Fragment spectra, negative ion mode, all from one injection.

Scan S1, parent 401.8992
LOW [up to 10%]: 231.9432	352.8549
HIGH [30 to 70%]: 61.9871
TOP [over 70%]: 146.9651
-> Probably not a sample metabolite as such: salt cluster ion, N5O15Na4-. Confidence 0.97. RT = 13.4 min Energy setting: 30.

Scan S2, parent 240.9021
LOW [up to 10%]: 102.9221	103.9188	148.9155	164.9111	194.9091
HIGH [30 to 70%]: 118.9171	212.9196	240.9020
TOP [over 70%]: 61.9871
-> Reads as inorganic or metal-containing ion. Confidence 0.80. RT = 13.4 min Energy setting: 30.

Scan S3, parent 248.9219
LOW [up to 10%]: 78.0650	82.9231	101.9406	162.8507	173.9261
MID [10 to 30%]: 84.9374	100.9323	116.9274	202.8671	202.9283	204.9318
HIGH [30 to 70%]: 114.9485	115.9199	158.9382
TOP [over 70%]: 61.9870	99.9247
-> Reads as inorganic or metal-containing ion. Confidence 0.80. RT = 13.4 min Energy setting: 30.

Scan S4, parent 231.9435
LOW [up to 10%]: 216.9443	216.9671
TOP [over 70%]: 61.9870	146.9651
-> Probably not a sample metabolite as such: salt cluster ion, N3O9Na2-. Confidence 0.97. RT = 13.4 min Energy setting: 30.

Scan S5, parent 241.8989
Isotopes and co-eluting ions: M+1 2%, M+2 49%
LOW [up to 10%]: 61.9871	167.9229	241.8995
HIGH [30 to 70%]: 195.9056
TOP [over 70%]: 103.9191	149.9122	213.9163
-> Reads as inorganic or metal-containing ion. Confidence 0.80. RT = 13.5 min Energy setting: 30.

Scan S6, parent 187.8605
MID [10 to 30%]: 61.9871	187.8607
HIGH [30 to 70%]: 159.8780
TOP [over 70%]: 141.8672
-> Reads as inorganic or metal-containing ion. Confidence 0.80. RT = 13.5 min Energy setting: 30.

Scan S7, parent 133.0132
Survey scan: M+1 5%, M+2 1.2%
LOW [up to 10%]: 87.0074 [C3H3O3- loss of CH2O2]
HIGH [30 to 70%]: 71.0126 [C3H3O2- loss of CH2O3]	133.0130 [C4H5O5- (precursor)]
TOP [over 70%]: 115.0027 [C4H3O4- loss of H2O]
-> Ion formula C4H5O5-; adduct and structure open. A better scan would help confirm this. Confidence 0.97. RT = 13.5 min Energy setting: 30.

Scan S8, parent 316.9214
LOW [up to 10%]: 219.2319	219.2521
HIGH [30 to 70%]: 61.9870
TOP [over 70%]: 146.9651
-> Reads as inorganic or metal-containing ion. Confidence 0.65. RT = 13.5 min Energy setting: 30.

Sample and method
Source: Arabidopsis thaliana
MS platform: Thermo Q Exactive HF hybrid Orbitrap
Run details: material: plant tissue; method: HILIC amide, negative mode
Project: Arabidopsis Nit1 knockout metabolomics
Accession: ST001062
